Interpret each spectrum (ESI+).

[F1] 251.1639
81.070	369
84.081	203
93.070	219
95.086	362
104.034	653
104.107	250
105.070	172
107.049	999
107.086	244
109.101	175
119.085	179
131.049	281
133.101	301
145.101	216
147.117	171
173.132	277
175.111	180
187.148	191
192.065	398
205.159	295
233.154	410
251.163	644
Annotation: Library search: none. No confident formula. Mass differences fit H2O to 233.154, CH2O2 to 205.159, CH2O2 + H2O to 187.148. Fragments with one fitting formula: 173.132 C13H17+, 147.117 C11H15+, 145.101 C11H13+, 119.085 C9H11+, 109.101 C8H13+, 107.086 C8H11+, 105.070 C8H9+, 104.107 C5H14NO+, 95.086 C7H11+, 93.070 C7H9+, 84.081 C5H10N+, 81.070 C6H9+. Retention time: 2.1 min.

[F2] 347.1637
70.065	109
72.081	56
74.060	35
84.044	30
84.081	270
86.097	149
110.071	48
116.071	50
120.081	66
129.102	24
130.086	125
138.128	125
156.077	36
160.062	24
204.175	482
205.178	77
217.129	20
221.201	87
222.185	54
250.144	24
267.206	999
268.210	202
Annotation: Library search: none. Candidate ion formulas, none certain: C15H27N2O5S+, score 0.12. Mass differences fit SO3 to 267.206. Fragments with one fitting formula: 138.128 C9H16N+, 120.081 C8H10N+, 86.097 C5H12N+, 84.081 C5H10N+, 72.081 C4H10N+, 70.065 C4H8N+. Retention time: 2.1 min.

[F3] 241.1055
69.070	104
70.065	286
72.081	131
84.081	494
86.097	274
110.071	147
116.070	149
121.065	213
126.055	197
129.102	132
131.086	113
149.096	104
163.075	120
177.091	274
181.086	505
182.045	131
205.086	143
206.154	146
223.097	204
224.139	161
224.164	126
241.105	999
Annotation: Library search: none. No confident formula. Mass differences fit 2 H2O to 205.086, C2H4O2 to 181.086, CH2O2 + H2O to 177.091. Fragments with one fitting formula: 131.086 C10H11+, 116.070 C5H10NO2+, 86.097 C5H12N+, 84.081 C5H10N+, 72.081 C4H10N+, 70.065 C4H8N+, 69.070 C5H9+. Retention time: 2.2 min.

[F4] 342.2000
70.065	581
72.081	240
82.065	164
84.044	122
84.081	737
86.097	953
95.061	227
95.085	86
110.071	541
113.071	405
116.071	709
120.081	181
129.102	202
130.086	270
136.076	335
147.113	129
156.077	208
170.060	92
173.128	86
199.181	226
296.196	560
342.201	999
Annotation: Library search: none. Candidate ion formulas, none certain: C16H28N3O5+, score 0.29. Mass differences fit CH2O2 to 296.196. Fragments with one fitting formula: 120.081 C8H10N+, 116.071 C5H10NO2+, 113.071 C5H9N2O+, 95.085 C7H11+, 95.061 C5H7N2+, 86.097 C5H12N+, 84.081 C5H10N+, 84.044 C4H6NO+, 82.065 C5H8N+, 72.081 C4H10N+, 70.065 C4H8N+. Retention time: 2.1 min.

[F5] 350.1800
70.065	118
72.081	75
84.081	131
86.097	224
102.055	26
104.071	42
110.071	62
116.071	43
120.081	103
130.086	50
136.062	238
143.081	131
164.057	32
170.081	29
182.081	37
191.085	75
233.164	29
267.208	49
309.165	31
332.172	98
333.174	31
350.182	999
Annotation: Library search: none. No confident formula. Fragments with one fitting formula: 120.081 C8H10N+, 116.071 C5H10NO2+, 104.071 C4H10NO2+, 102.055 C4H8NO2+, 86.097 C5H12N+, 84.081 C5H10N+, 72.081 C4H10N+, 70.065 C4H8N+. Retention time: 2.1 min.

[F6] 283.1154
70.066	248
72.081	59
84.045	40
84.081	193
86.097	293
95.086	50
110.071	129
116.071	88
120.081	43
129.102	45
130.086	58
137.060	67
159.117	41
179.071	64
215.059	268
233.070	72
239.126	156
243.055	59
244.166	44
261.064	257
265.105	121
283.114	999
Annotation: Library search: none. No confident formula. Mass differences fit H2O to 265.105, CO2 to 239.126. Fragments with one fitting formula: 159.117 C12H15+, 120.081 C8H10N+, 116.071 C5H10NO2+, 95.086 C7H11+, 86.097 C5H12N+, 84.081 C5H10N+, 84.045 C4H6NO+, 72.081 C4H10N+, 70.066 C4H8N+. Retention time: 2.1 min.

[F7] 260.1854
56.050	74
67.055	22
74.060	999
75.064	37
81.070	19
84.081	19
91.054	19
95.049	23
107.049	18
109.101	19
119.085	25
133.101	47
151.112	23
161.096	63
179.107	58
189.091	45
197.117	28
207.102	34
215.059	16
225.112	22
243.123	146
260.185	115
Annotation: Ion formula probably C13H26NO4+. Retention time: 2.1 min.
Fragment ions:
- 56.050 C3H6N+
- 74.060 C3H8NO+
- 161.096 C11H13O+ loss of C2H13NO3
- 179.107 C11H15O2+ loss of C2H11NO2
- 260.185 C13H26NO4+ (precursor)

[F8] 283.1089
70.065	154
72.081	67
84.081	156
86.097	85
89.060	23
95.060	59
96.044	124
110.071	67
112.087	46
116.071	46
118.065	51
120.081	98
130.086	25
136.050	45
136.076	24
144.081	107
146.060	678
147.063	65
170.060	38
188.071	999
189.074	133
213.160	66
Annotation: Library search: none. Candidate ion formulas, none certain: C16H15N2O3+, score 0.12. Fragments with one fitting formula: 144.081 C10H10N+, 120.081 C8H10N+, 118.065 C8H8N+, 95.060 C5H7N2+, 86.097 C5H12N+, 84.081 C5H10N+, 72.081 C4H10N+, 70.065 C4H8N+. Retention time: 2.0 min.

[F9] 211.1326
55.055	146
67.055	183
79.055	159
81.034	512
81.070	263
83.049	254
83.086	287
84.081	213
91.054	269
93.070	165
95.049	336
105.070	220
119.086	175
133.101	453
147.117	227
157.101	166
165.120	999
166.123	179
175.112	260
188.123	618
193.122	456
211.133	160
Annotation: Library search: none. No confident formula. Mass differences fit H2O to 193.122, 2 H2O to 175.112, 3 H2O to 157.101, CH2O2 + H2O to 147.117. Fragments with one fitting formula: 147.117 C11H15+, 119.086 C9H11+, 105.070 C8H9+, 93.070 C7H9+, 91.054 C7H7+, 83.086 C6H11+, 81.070 C6H9+, 79.055 C6H7+, 67.055 C5H7+, 55.055 C4H7+. Retention time: 2.2 min.

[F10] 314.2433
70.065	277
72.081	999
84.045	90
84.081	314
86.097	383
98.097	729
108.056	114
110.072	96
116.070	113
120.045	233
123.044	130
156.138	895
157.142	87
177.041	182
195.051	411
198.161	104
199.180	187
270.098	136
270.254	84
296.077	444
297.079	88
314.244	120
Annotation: Ion formula probably C16H32N3O3+. Retention time: 2.1 min.
Fragment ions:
- 70.065 C4H8N+
- 72.081 C4H10N+
- 84.045 C4H6NO+
- 84.081 C5H10N+
- 86.097 C5H12N+
- 98.097 C6H12N+
- 108.056 C5H6N3+
- 110.072 C5H8N3+
- 116.070 C5H10NO2+
- 120.045 C7H6NO+
- 123.044 C7H7O2+
- 156.138 C9H18NO+
- 199.180 C11H23N2O+
- 270.254 C15H32N3O+ loss of CO2
- 314.244 C16H32N3O3+ (precursor)

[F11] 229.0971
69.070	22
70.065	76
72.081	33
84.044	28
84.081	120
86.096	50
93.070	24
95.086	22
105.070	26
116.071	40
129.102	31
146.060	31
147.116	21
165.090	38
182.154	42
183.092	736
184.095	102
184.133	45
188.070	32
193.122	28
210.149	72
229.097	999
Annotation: Ion formula probably C13H13N2O2+. Retention time: 2.0 min.
Fragment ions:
- 70.065 C4H8N+
- 146.060 C9H8NO+ loss of C4H5NO
- 183.092 C12H11N2+ loss of CH2O2
- 188.070 C11H10NO2+ loss of C2H3N
- 229.097 C13H13N2O2+ (precursor)
Possible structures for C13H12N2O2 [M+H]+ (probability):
- 0.31 CC1=NC(C(=O)O)Cc2c1[nH]c1ccccc21
- 0.69 something else

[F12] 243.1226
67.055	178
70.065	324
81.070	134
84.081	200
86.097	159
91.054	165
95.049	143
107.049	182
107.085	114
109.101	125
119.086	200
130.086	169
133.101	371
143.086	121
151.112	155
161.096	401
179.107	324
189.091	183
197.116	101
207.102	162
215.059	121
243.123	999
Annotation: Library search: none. No confident formula. Mass differences fit 2 H2O to 207.102, 3 H2O to 189.091, CH2O2 + H2O to 179.107, C6H10O5 to 81.070. Fragments with one fitting formula: 119.086 C9H11+, 109.101 C8H13+, 107.085 C8H11+, 91.054 C7H7+, 86.097 C5H12N+, 84.081 C5H10N+, 81.070 C6H9+, 70.065 C4H8N+, 67.055 C5H7+. Retention time: 2.1 min.

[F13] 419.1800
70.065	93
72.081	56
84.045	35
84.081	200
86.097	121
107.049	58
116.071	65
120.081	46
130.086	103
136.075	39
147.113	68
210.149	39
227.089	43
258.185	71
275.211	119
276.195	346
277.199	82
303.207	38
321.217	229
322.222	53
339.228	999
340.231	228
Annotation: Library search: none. No confident formula. Fragments with one fitting formula: 116.071 C5H10NO2+, 86.097 C5H12N+, 84.081 C5H10N+, 72.081 C4H10N+, 70.065 C4H8N+. Retention time: 2.1 min.

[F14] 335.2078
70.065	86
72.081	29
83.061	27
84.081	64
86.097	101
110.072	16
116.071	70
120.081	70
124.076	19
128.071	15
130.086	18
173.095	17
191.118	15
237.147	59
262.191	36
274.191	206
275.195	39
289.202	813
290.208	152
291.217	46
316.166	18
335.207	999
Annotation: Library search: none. Candidate ion formulas, none certain: C17H27N4O3+, score 0.42. Mass differences fit CH2O2 to 289.202. Fragments with one fitting formula: 120.081 C8H10N+, 116.071 C5H10NO2+, 86.097 C5H12N+, 84.081 C5H10N+, 70.065 C4H8N+. Retention time: 2.0 min.

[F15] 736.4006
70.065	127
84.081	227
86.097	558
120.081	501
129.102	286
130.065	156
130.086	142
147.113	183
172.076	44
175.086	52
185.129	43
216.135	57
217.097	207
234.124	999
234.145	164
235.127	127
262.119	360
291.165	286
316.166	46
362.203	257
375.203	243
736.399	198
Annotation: Ion formula probably C33H54N9O10+. Likely class: Polypeptides. Retention time: 2.0 min.
Fragment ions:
- 70.065 C4H8N+
- 84.081 C5H10N+
- 86.097 C5H12N+
- 120.081 C8H10N+
- 129.102 C6H13N2O+
- 130.065 C9H8N+
- 130.086 C6H12NO2+
- 147.113 C6H15N2O2+
- 172.076 C11H10NO+
- 175.086 C10H11N2O+
- 185.129 C9H17N2O2+
- 216.135 C9H18N3O3+
- 217.097 C12H13N2O2+
- 234.124 C12H16N3O2+
- 262.119 C13H16N3O3+
- 291.165 C11H23N4O5+
- 316.166 C17H22N3O3+
- 736.399 C33H54N9O10+ (precursor)

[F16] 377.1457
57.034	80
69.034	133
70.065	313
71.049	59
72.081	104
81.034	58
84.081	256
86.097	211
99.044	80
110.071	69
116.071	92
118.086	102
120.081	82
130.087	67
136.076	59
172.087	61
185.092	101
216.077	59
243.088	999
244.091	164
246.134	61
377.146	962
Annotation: Likely Riboflavin, Cc1cc2nc3c(=O)[nH]c(=O)nc-3n(CC(O)C(O)C(O)CO)c2cc1C (C17H20N4O6, [M+H]+). Likely class: Pteridines and derivatives. Retention time: 2.2 min.
Fragment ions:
- 57.034 C3H5O+
- 69.034 C4H5O+
- 70.065 C4H8N+
- 71.049 C4H7O+
- 72.081 C4H10N+
- 81.034 C5H5O+
- 84.081 C5H10N+
- 86.097 C5H12N+
- 99.044 C5H7O2+
- 110.071 C5H8N3+
- 116.071 C5H10NO2+
- 118.086 C5H12NO2+
- 120.081 C8H10N+
- 130.087 C6H12NO2+
- 136.076 C8H10NO+
- 172.087 C10H10N3+
- 185.092 C8H13N2O3+
- 216.077 C11H10N3O2+
- 377.146 C17H21N4O6+ (precursor)
Possible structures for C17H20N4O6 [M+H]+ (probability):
- 0.86 Riboflavin, Cc1cc2nc3c(=O)[nH]c(=O)nc-3n(CC(O)C(O)C(O)CO)c2cc1C
- 0.14 something else

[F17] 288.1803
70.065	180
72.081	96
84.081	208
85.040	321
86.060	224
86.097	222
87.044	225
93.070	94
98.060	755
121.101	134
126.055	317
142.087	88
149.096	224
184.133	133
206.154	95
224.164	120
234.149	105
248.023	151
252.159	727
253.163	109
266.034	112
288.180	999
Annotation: C14H26NO5+; most likely C14H25NO5 as [M+H]+. No structure assigned. Retention time: 2.1 min.
Fragment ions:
- 70.065 C4H8N+
- 72.081 C4H10N+
- 84.081 C5H10N+
- 86.060 C4H8NO+
- 86.097 C5H12N+
- 87.044 C4H7O2+
- 93.070 C7H9+
- 98.060 C5H8NO+
- 126.055 C6H8NO2+
- 142.087 C7H12NO2+
- 149.096 C10H13O+
- 184.133 C10H18NO2+
- 206.154 C13H20NO+ loss of CH6O4
- 224.164 C13H22NO2+ loss of CH2O2 + H2O
- 234.149 C14H20NO2+ loss of 3 H2O
- 252.159 C14H22NO3+ loss of 2 H2O
- 288.180 C14H26NO5+ (precursor)

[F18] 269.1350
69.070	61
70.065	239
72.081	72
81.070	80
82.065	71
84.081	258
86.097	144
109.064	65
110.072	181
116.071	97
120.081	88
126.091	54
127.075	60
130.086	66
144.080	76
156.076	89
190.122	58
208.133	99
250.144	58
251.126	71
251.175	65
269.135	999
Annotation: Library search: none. No confident formula. Mass differences fit H2O to 251.126. Fragments with one fitting formula: 144.080 C10H10N+, 116.071 C5H10NO2+, 82.065 C5H8N+, 81.070 C6H9+, 72.081 C4H10N+, 70.065 C4H8N+, 69.070 C5H9+. Retention time: 2.2 min.

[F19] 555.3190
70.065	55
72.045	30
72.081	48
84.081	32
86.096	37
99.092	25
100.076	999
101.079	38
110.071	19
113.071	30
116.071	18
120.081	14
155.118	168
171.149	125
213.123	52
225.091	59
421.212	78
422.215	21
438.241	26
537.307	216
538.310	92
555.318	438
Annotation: Ion formula probably C30H43N4O6+. A better scan would help confirm this. Retention time: 2.1 min.
Fragment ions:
- 70.065 C4H8N+
- 72.081 C4H10N+
- 100.076 C5H10NO+
- 155.118 C8H15N2O+
- 171.149 C9H19N2O+
- 213.123 C10H17N2O3+
- 225.091 C15H13O2+
- 421.212 C25H29N2O4+
- 537.307 C30H41N4O5+ loss of H2O
- 555.318 C30H43N4O6+ (precursor)

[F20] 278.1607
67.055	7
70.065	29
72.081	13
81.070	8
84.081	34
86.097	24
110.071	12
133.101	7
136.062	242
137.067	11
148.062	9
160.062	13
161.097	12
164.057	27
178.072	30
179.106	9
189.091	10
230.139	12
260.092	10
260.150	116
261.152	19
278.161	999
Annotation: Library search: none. No confident formula. Mass differences fit H2O to 260.150. Fragments with one fitting formula: 86.097 C5H12N+, 84.081 C5H10N+, 72.081 C4H10N+, 70.065 C4H8N+. Retention time: 2.0 min.

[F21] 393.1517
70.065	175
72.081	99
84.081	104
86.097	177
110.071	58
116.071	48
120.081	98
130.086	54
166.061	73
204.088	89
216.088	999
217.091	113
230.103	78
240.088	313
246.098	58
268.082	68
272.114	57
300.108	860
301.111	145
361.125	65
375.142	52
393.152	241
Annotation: [M+H]+ of C16H20N6O6; best candidate, uncertain: COC(=O)NC(C(=O)OC)C(O)Cc1c(C)nc2n(C)c3nc[nH]c3c(=O)n12. Retention time: 2.1 min.
Fragment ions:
- 70.065 C4H8N+
- 72.081 C4H10N+
- 84.081 C5H10N+
- 86.097 C5H12N+
- 110.071 C5H8N3+
- 116.071 C5H10NO2+
- 120.081 C8H10N+
- 130.086 C6H12NO2+
- 166.061 C7H8N3O2+
- 300.108 C14H14N5O3+ loss of C2H7NO3
- 361.125 C15H17N6O5+ loss of CH4O
- 375.142 C16H19N6O5+ loss of H2O
- 393.152 C16H21N6O6+ (precursor)
Possible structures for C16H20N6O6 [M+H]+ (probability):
- 0.53 COC(=O)NC(C(=O)OC)C(O)Cc1c(C)nc2n(C)c3nc[nH]c3c(=O)n12
- 0.47 something else

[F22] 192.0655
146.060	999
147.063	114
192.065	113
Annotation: [M+H]+ of C10H9NO3; best candidate, uncertain: 5-hydroxyindole-3-acetic acid, O=C(O)Cc1c[nH]c2ccc(O)cc12. Retention time: 2.1 min.
Fragment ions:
- 146.060 C9H8NO+ loss of CH2O2
- 192.065 C10H10NO3+ (precursor)
Possible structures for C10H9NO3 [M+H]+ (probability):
- 0.52 5-hydroxyindole-3-acetic acid, O=C(O)Cc1c[nH]c2ccc(O)cc12
- 0.04 (2-oxo-2,3-dihydro-1H-indol-3-yl)acetic acid, O=C(O)CC1C(O)=Nc2ccccc21
- 0.44 something else

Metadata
Sample origin: Mus musculus
MS platform: Q Exactive
Preparation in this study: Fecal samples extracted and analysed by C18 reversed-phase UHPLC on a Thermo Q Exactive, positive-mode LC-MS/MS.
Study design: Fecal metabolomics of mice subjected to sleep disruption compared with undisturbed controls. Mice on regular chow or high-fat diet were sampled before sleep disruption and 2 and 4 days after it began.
Medium: regular chow diet
Strain: C57BL/6N
Time: before sleep disruption
Treatment: control (no sleep disruption)
Method: C18 RP UHPLC, Q Exactive, positive mode
Material: feces
Latitude and longitude as deposited: 42.06 N, 87.67 W
Dataset: ONR MouseStudy
Tags: Sleep Disruption
